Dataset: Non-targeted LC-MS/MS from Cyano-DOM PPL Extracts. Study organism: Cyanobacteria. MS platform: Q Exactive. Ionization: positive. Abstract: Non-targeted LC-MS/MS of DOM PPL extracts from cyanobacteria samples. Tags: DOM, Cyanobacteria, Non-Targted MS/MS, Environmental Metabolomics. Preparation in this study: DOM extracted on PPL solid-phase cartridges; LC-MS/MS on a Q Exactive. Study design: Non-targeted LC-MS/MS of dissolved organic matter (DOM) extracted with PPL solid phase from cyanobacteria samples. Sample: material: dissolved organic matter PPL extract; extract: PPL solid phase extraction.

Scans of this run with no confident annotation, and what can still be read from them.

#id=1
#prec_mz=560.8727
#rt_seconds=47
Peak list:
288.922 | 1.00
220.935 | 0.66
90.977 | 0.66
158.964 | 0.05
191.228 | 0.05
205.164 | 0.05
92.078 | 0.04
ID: Likely inorganic or metal-containing ion. Estimated probability 0.80.

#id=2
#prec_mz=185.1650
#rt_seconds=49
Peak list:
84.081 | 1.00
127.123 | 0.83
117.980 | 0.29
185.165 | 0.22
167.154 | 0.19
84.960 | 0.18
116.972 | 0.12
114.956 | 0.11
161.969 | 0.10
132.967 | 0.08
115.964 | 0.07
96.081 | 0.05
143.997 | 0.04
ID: Best ion formula, uncertain: C10H21N2O+. This spectrum alone may not be enough to confirm it. Estimated probability 0.82.
Peak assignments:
  m/z 185.165 C10H21N2O+ precursor
  m/z 167.154 C10H19N2+
  m/z 127.123 C7H15N2+
  m/z 96.081 C6H10N+
  m/z 84.081 C5H10N+

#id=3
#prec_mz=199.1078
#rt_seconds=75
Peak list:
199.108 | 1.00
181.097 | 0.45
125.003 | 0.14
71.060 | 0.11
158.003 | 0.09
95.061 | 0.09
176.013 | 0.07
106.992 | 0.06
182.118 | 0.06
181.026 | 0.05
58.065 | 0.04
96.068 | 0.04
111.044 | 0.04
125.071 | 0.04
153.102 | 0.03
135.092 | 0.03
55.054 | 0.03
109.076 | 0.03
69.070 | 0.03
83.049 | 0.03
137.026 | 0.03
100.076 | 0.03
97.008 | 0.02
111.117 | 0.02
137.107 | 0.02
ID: Best ion formula, uncertain: C9H15N2O3+. Estimated probability 0.65.
Peak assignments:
  m/z 199.108 C9H15N2O3+ precursor
  m/z 181.097 C9H13N2O2+
  m/z 153.102 C8H13N2O+
  m/z 137.107 C8H13N2+
  m/z 135.092 C8H11N2+
  m/z 125.071 C6H9N2O+
  m/z 111.117 C8H15+
  m/z 111.044 C6H7O2+
  m/z 109.076 C6H9N2+
  m/z 100.076 C5H10NO+
  m/z 95.061 C5H7N2+
  m/z 83.049 C5H7O+
  m/z 71.060 C3H7N2+
  m/z 69.070 C5H9+
  m/z 58.065 C3H8N+
  m/z 55.054 C4H7+

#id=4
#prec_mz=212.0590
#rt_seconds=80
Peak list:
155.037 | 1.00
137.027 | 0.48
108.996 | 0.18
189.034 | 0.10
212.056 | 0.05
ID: Tentative formulas, best first: C6H14NO5S+ 0.84; C8H11N3O2P+ 0.11. If right, neutral C6H13NO5S, [M+H]+. If C6H14NO5S+: fragment formulas: 155.037 C4H11O4S+, 137.027 C4H9O3S+, 108.996 C2H5O3S+. Losses from the precursor: C2H5NO2 to 137.027.

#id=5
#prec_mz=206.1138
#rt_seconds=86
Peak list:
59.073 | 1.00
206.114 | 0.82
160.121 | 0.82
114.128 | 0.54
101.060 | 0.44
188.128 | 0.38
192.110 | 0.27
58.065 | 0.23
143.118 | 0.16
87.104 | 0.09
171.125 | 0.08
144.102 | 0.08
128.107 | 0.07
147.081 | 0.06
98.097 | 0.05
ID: Best ion formula, uncertain: C7H16N3O4+. Another ion of the same compound would help confirm this.

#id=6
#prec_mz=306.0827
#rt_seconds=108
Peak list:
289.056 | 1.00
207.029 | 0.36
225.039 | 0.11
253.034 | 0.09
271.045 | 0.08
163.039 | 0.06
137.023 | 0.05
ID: Tentative formulas, best first: C11H16NO9+ 0.82. If C11H16NO9+: fragment formulas: 289.056 C11H13O9+, 271.045 C11H11O8+, 253.034 C11H9O7+, 225.039 C10H9O6+, 207.029 C10H7O5+, 163.039 C9H7O3+, 137.023 C7H5O3+. Losses from the precursor: NH3 to 289.056.

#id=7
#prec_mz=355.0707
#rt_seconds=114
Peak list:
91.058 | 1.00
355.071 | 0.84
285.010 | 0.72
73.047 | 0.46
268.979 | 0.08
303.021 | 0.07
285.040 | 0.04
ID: Likely siloxane background ion. Estimated probability 0.95.

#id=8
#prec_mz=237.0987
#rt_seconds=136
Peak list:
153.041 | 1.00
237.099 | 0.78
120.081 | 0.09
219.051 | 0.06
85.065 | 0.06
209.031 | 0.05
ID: Likely formula C10H12N4O3 ([M+H]+, ion C10H13N4O3+). Likely class: Imidazopyrimidines. Estimated probability 0.72.
Peak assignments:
  m/z 237.099 C10H13N4O3+ precursor
  m/z 153.041 C5H5N4O2+
  m/z 120.081 C8H10N+
  m/z 85.065 C5H9O+

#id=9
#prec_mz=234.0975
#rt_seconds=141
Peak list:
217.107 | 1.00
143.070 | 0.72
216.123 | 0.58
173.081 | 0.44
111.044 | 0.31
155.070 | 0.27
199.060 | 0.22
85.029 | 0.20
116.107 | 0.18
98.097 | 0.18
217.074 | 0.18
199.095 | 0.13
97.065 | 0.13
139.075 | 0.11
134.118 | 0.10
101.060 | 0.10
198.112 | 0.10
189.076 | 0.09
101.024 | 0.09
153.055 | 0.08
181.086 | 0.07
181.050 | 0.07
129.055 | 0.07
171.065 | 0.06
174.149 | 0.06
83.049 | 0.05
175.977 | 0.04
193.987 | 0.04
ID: Ion formula C9H16NO6+; adduct and structure open. Estimated probability 0.98.
Peak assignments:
  m/z 199.060 C9H11O5+
  m/z 189.076 C8H13O5+
  m/z 181.050 C9H9O4+
  m/z 173.081 C8H13O4+
  m/z 171.065 C8H11O4+
  m/z 155.070 C8H11O3+
  m/z 153.055 C8H9O3+
  m/z 143.070 C7H11O3+
  m/z 139.075 C8H11O2+
  m/z 129.055 C6H9O3+
  m/z 111.044 C6H7O2+
  m/z 101.060 C5H9O2+
  m/z 101.024 C4H5O3+
  m/z 97.065 C6H9O+
  m/z 85.029 C4H5O2+
  m/z 83.049 C5H7O+

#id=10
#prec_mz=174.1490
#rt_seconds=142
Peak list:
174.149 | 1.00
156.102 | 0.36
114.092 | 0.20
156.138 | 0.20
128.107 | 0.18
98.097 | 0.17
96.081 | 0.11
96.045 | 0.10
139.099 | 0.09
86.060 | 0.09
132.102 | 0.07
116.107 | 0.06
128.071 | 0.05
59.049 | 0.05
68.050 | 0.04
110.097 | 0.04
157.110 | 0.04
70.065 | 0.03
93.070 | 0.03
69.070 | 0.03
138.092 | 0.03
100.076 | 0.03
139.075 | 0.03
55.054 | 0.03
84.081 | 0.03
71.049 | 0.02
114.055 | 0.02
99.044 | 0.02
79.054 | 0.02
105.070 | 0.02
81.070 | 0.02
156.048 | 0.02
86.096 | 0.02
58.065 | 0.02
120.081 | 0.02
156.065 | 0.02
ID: Likely formula C9H19NO2 ([M+H]+, ion C9H20NO2+). Estimated probability 0.94.
Peak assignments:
  m/z 174.149 C9H20NO2+ precursor
  m/z 156.138 C9H18NO+
  m/z 132.102 C6H14NO2+
  m/z 128.107 C7H14NO+
  m/z 116.107 C6H14NO+
  m/z 114.092 C6H12NO+
  m/z 110.097 C7H12N+
  m/z 100.076 C5H10NO+
  m/z 98.097 C6H12N+
  m/z 96.081 C6H10N+
  m/z 93.070 C7H9+
  m/z 86.096 C5H12N+
  m/z 86.060 C4H8NO+
  m/z 84.081 C5H10N+
  m/z 81.070 C6H9+
  m/z 79.054 C6H7+
  m/z 71.049 C4H7O+
  m/z 70.065 C4H8N+
  m/z 69.070 C5H9+
  m/z 68.050 C4H6N+
  m/z 59.049 C3H7O+
  m/z 58.065 C3H8N+
  m/z 55.054 C4H7+

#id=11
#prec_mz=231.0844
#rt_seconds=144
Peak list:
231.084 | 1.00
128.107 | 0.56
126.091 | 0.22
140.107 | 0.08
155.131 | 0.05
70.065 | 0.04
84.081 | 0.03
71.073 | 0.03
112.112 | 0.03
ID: Best ion formula, uncertain: C8H16NaO6+. Another ion of the same compound would help confirm this.

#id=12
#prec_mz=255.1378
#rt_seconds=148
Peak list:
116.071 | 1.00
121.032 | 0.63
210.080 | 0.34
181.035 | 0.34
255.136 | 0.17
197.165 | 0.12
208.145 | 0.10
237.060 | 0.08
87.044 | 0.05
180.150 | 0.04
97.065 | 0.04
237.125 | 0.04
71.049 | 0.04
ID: Losses from the precursor: C2H7N to 210.080.

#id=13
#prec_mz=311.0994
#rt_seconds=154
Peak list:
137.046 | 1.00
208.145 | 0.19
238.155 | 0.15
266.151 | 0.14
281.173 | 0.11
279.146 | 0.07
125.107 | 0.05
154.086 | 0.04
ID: Likely formula C12H14N4O6 ([M+H]+, ion C12H15N4O6+). Likely class: Purine nucleosides. Estimated probability 0.90.
Peak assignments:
  m/z 154.086 C8H12NO2+
  m/z 137.046 C5H5N4O+

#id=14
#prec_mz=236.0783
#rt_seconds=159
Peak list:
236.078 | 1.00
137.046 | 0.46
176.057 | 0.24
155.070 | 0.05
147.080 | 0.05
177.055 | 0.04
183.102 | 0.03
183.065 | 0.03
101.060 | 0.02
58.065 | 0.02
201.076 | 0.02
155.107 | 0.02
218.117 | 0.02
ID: Best ion formula, uncertain: C9H10N5O3+. Estimated probability 0.58.
Peak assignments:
  m/z 236.078 C9H10N5O3+ precursor
  m/z 176.057 C7H6N5O+
  m/z 137.046 C5H5N4O+

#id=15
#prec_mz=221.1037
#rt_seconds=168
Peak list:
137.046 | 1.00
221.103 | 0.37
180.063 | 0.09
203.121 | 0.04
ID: Best ion formula, uncertain: C10H13N4O2+. Estimated probability 0.63.
Peak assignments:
  m/z 221.103 C10H13N4O2+ precursor
  m/z 137.046 C5H5N4O+
Structure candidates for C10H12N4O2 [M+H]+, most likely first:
  0.13 7-(4-oxopentan-2-yl)-1H-purin-6-one, CC(=O)CC(C)n1cnc2nc[nH]c(=O)c21
  0.10 2-(6-oxo-1H-purin-9-yl)pentanal, CCCC(C=O)n1cnc2c(=O)[nH]cnc21
  0.07 9-(4-oxopentan-2-yl)-1H-purin-6-one, CC(=O)CC(C)n1cnc2c(=O)[nH]cnc21
  0.70 other

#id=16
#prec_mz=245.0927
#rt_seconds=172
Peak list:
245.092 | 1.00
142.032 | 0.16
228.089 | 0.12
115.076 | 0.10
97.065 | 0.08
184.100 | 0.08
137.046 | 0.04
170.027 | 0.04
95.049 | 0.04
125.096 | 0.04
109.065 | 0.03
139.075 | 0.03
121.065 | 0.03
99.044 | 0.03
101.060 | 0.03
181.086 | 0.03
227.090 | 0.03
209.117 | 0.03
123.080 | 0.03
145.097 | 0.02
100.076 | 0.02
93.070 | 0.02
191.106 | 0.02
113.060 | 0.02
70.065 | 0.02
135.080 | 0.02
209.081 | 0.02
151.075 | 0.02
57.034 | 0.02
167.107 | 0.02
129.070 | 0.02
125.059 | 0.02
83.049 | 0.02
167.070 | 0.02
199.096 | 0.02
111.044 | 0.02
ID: Best ion formula, uncertain: C13H13N2O3+. This spectrum alone may not be enough to confirm it. Estimated probability 0.67.
Peak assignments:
  m/z 245.092 C13H13N2O3+ precursor
  m/z 228.089 C13H12N2O2+•
  m/z 184.100 C12H12N2+•
  m/z 167.070 C9H11O3+
  m/z 151.075 C9H11O2+
  m/z 135.080 C9H11O+
  m/z 129.070 C10H9+
  m/z 125.059 C7H9O2+
  m/z 121.065 C8H9O+
  m/z 113.060 C6H9O2+
  m/z 111.044 C6H7O2+
  m/z 109.065 C7H9O+
  m/z 101.060 C5H9O2+
  m/z 99.044 C5H7O2+
  m/z 97.065 C6H9O+
  m/z 95.049 C6H7O+
  m/z 93.070 C7H9+
  m/z 83.049 C5H7O+
  m/z 70.065 C4H8N+
  m/z 57.034 C3H5O+
Structure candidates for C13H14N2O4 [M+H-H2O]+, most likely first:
  0.16 O=C(O)CC1NC(=O)C(Cc2ccccc2)NC1=O
  0.84 other
